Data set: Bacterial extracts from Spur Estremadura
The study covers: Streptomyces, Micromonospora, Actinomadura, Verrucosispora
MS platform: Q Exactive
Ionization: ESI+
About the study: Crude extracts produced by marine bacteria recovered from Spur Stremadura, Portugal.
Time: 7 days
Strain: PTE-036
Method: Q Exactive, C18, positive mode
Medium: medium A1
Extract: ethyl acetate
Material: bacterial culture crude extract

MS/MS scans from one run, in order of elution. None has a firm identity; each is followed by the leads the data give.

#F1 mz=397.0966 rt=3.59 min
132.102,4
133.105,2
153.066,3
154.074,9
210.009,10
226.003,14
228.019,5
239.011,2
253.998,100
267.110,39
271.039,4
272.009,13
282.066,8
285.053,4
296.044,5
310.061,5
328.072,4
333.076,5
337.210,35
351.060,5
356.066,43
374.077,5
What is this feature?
Probably not a sample metabolite as such: iron adduct ion, FeC17H25O7+.

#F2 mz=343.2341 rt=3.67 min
94.066,18 = C6H8N+
111.092,20 = C6H11N2+
112.076,79 = C6H10NO+
129.102,24 = C6H13N2O+
137.071,32 = C7H9N2O+
154.097,100 = C7H12N3O+
155.082,29 = C7H11N2O2+
172.108,17 = C7H14N3O2+
181.133,27 = C10H17N2O+
182.118,25 = C10H16NO2+
195.149,26 = C11H19N2O+
196.134,17 = C11H18NO2+
199.144,56 = C10H19N2O2+
213.160,74 = C11H21N2O2+
224.139,22 = C11H18N3O2+
225.123,32 = C11H17N2O3+
238.155,24 = C12H20N3O2+
239.139,48 = C12H19N2O3+
242.150,46 = C11H20N3O3+
256.165,65 = C12H22N3O3+
265.191,43 = C15H25N2O2+
283.201,82 = C15H27N2O3+
What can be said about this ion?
Likely formula C16H30N4O4 ([M+H]+, ion C16H31N4O4+).

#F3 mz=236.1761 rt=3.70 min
113.060,16
121.065,4 = C8H9O+
177.090,2
177.139,82 = C11H17N2+
190.159,2
194.118,2
194.165,9 = C11H20N3+
218.081,4
218.153,7
236.176,100 = C13H22N3O+ precursor
What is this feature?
Best ion formula, uncertain: C13H22N3O+.

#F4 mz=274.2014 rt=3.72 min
91.055,19 = C7H7+
95.086,16 = C7H11+
105.070,17 = C8H9+
111.044,19 = C6H7O2+
116.107,57 = C6H14NO+
117.111,61
120.081,24 = C8H10N+
121.065,21 = C8H9O+
125.070,18
130.065,19 = C9H8N+
130.087,19 = C6H12NO2+
147.117,57 = C11H15+
178.061,28
193.123,52 = C12H17O2+
198.092,17
211.133,100 = C12H19O3+
221.118,34
229.096,35
233.128,33
What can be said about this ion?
Best ion formula, uncertain: C14H28NO4+. A better scan would help confirm this.

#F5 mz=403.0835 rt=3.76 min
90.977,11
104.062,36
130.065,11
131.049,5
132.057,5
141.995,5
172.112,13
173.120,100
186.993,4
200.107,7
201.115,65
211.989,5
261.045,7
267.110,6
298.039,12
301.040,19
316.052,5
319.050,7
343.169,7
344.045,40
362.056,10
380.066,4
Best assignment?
Low-mass fragments fit 172.112 C12H14N+, 130.065 C9H8N+. Formula: undetermined. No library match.

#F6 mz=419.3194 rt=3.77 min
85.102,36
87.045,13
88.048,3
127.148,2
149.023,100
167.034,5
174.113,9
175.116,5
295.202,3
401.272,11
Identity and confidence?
Low-mass fragments fit 174.113 C8H16NO3+, 87.045 C4H7O2+, 85.102 C6H13+. Formula candidates: C23H47O4S+ 0.25. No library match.

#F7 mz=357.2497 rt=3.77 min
85.065,6 = C5H9O+
89.060,29
94.066,14 = C6H8N+
111.092,18 = C6H11N2+
112.076,63 = C6H10NO+
129.102,20 = C6H13N2O+
133.086,18
137.071,21 = C7H9N2O+
154.097,71 = C7H12N3O+
155.081,20 = C7H11N2O2+
172.108,17 = C7H14N3O2+
177.112,9
178.123,12 = C11H16NO+
195.149,35 = C11H19N2O+
196.133,31 = C11H18NO2+
213.160,100 = C11H21N2O2+
220.144,7
238.155,31 = C12H20N3O2+
239.139,60 = C12H19N2O3+
256.165,88 = C12H22N3O3+
279.206,37 = C16H27N2O2+
297.217,68 = C16H29N2O3+
Annotation?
Likely formula C17H32N4O4 ([M+H]+, ion C17H33N4O4+).

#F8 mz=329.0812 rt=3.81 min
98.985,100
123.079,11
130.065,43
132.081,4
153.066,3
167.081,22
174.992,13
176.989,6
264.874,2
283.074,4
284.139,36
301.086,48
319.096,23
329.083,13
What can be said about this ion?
Mass differences fit CO to 301.086. Low-mass fragments fit 167.081 C8H11N2O2+, 130.065 C9H8N+. Commonly read as 130.065 (indole methylene), though other structures fit. Formula: undetermined. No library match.

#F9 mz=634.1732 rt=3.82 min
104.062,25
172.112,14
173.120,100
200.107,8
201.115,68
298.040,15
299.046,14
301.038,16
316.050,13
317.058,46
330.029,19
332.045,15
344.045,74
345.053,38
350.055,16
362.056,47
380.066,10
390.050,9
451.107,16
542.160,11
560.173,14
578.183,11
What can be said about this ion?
Mass differences fit C2H2O3 to 560.173. Low-mass fragments fit 172.112 C12H14N+. Formula: undetermined. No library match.

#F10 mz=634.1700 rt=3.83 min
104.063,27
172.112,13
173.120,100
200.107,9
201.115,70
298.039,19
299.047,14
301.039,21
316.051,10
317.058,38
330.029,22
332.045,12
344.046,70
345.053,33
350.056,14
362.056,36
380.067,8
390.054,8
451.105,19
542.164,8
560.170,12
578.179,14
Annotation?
Mass differences fit C2H2O3 to 560.170. Low-mass fragments fit 172.112 C12H14N+. Formula: undetermined. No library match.

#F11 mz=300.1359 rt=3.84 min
113.071,4 = C5H9N2O+
130.065,47 = C9H8N+
139.087,14 = C7H11N2O+
144.081,7 = C10H10N+
146.060,7 = C9H8NO+
150.079,5
153.066,25 = C7H9N2O2+
155.081,15 = C7H11N2O2+
157.076,21 = C10H9N2+
158.060,6 = C10H8NO+
163.123,8 = C10H15N2+
164.043,5
167.082,15 = C8H11N2O2+
175.087,30 = C10H11N2O+
190.086,5 = C11H12NO2+
220.076,6 = C15H10NO+
236.071,8 = C15H10NO2+
253.880,4
254.128,17 = C15H16N3O+
264.113,5 = C16H14N3O+
282.124,91 = C16H16N3O2+
300.134,100 = C16H18N3O3+ precursor
Which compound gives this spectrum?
Likely formula C16H17N3O3 ([M+H]+, ion C16H18N3O3+).
Possible structures for C16H17N3O3 [M+H]+ (probability): O=C1C2CC3(O)c4ccccc4NC3N2C(=O)C2CCCN12 0.15 | something else 0.85

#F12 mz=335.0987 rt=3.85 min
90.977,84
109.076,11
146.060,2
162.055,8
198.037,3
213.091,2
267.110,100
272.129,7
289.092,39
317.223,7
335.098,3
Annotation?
Mass differences fit CH2O2 to 289.092. Low-mass fragments fit 109.076 C6H9N2+. Formula: undetermined. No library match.

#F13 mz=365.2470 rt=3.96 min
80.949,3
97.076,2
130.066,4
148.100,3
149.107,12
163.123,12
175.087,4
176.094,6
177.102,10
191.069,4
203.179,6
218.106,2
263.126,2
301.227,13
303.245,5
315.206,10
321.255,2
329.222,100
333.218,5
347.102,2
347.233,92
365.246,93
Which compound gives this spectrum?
Low-mass fragments fit 163.123 C10H15N2+, 149.107 C9H13N2+. Formula: undetermined. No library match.

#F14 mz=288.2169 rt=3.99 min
81.070,6 = C6H9+
95.086,9 = C7H11+
105.070,8 = C8H9+
107.049,6 = C7H7O+
107.086,7 = C8H11+
109.101,5 = C8H13+
119.086,10 = C9H11+
121.101,5 = C9H13+
133.065,14 = C9H9O+
137.060,7 = C8H9O2+
147.117,7 = C11H15+
151.075,14 = C9H11O2+
161.132,100 = C12H17+
163.148,6 = C12H19+
169.086,22
179.143,14 = C12H19O+
181.122,6
189.127,17 = C13H17O+
197.154,12 = C12H21O2+
207.138,64 = C13H19O2+
225.148,77 = C13H21O3+
243.159,38 = C13H23O4+
Identity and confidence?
Likely formula C15H26O4 ([M+NH4]+, ion C15H30NO4+).

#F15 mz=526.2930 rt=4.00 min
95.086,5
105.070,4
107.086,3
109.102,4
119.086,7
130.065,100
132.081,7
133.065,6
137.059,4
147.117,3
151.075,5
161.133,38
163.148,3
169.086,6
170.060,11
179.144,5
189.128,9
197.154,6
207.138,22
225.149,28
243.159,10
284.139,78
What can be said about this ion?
Formula candidates: C27H45NO7P+ 0.69. If right, neutral C27H44NO7P, [M+H]+. Assuming C27H45NO7P+: main product ions: 243.159 C13H23O4+, 225.149 C13H21O3+, 207.138 C13H19O2+, 197.154 C12H21O2+, 189.128 C13H17O+, 179.144 C12H19O+, 170.060 C11H8NO+, 169.086 C9H13O3+, 161.133 C12H17+, 151.075 C9H11O2+, 133.065 C9H9O+, 132.081 C9H10N+, 130.065 C9H8N+, 119.086 C9H11+, 105.070 C8H9+, 95.086 C7H11+. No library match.
